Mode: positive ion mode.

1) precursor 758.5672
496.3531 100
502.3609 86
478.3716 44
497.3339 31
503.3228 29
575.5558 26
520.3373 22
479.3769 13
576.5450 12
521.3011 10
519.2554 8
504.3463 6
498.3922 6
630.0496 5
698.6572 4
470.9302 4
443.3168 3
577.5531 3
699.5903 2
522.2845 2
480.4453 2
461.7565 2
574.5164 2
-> Tentative composition C42H81NO8P+. A better scan would help confirm this. Confidence 0.70. Retention 11.7 min.
Peaks:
  496.3531 C28H51NO4P+
  498.3922 C25H57NO6P+
  502.3609 C27H53NO5P+
  504.3463 C26H51NO6P+
  520.3373 C26H51NO7P+
  575.5558 C35H76O3P+

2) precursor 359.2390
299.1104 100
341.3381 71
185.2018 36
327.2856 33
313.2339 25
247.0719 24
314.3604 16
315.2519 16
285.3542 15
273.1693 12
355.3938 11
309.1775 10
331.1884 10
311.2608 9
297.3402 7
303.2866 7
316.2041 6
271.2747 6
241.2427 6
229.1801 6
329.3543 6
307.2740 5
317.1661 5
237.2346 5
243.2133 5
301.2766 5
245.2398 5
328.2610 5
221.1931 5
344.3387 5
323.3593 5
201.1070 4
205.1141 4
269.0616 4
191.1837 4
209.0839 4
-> Likely siloxane background ion. A better scan would help confirm this. Confidence 0.93. Retention 11.8 min.

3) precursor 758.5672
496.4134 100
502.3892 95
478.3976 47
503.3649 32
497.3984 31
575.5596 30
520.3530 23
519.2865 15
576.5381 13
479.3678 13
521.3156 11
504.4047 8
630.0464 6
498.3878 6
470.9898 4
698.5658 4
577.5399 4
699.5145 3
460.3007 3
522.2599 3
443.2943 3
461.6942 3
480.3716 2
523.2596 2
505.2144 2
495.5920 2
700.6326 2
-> Tentative composition C42H81NO8P+. A better scan would help confirm this. Confidence 0.67. Retention 11.9 min.
Peaks:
  478.3976 C26H57NO4P+
  479.3678 C29H52O3P+
  496.4134 C26H59NO5P+
  497.3984 C26H58O6P+
  498.3878 C25H57NO6P+
  504.4047 C31H54NO4+
  576.5381 C37H70NO3+

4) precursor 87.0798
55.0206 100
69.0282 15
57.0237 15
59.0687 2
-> Tentative composition C5H11O+. A better scan would help confirm this. Some main peaks are unassigned, so the spectrum may be mixed. Retention 12.0 min.

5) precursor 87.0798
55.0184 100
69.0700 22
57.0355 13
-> Tentative composition C5H11O+. A better scan would help confirm this. Some main peaks are unassigned, so the spectrum may be mixed. Retention 12.0 min.

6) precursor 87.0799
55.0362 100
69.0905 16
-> Tentative composition C5H11O+. A better scan would help confirm this. Some main peaks are unassigned, so the spectrum may be mixed. Retention 12.0 min.

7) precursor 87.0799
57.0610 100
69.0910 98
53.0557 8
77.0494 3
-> Tentative composition C5H11O+. A better scan would help confirm this. Some main peaks are unassigned, so the spectrum may be mixed. Retention 12.0 min.

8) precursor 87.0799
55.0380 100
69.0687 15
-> Tentative composition C5H11O+. Some main peaks are unassigned, so the spectrum may be mixed. Retention 12.0 min.

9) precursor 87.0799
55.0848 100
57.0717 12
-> Ion formula C5H11O+; adduct and structure open. A better scan would help confirm this. Some main peaks are unassigned, so the spectrum may be mixed. Retention 12.1 min.

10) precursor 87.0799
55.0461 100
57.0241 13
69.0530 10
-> Tentative composition C5H11O+. A better scan would help confirm this. Some main peaks are unassigned, so the spectrum may be mixed. Retention 12.1 min.

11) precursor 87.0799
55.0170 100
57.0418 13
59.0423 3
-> Tentative composition C5H11O+. A better scan would help confirm this. Some main peaks are unassigned, so the spectrum may be mixed. Retention 12.1 min.

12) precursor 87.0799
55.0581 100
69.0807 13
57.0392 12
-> Ion formula C5H11O+; adduct and structure open. A better scan would help confirm this. Some main peaks are unassigned, so the spectrum may be mixed. Retention 12.1 min.

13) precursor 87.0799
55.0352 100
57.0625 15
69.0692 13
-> Ion formula C5H11O+; adduct and structure open. A better scan would help confirm this. Some main peaks are unassigned, so the spectrum may be mixed. Retention 12.1 min.

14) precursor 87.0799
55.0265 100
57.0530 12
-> Ion formula C5H11O+; adduct and structure open. A better scan would help confirm this. Some main peaks are unassigned, so the spectrum may be mixed. Retention 13.0 min.

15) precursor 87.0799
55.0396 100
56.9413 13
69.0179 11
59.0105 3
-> Tentative composition C5H11O+. Some main peaks are unassigned, so the spectrum may be mixed. Retention 13.0 min.

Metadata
Source: Homo sapiens
Instrument: LTQ Orbitrap Velos (Thermo Scientific)
Sample metadata: material: maternal plasma
Title: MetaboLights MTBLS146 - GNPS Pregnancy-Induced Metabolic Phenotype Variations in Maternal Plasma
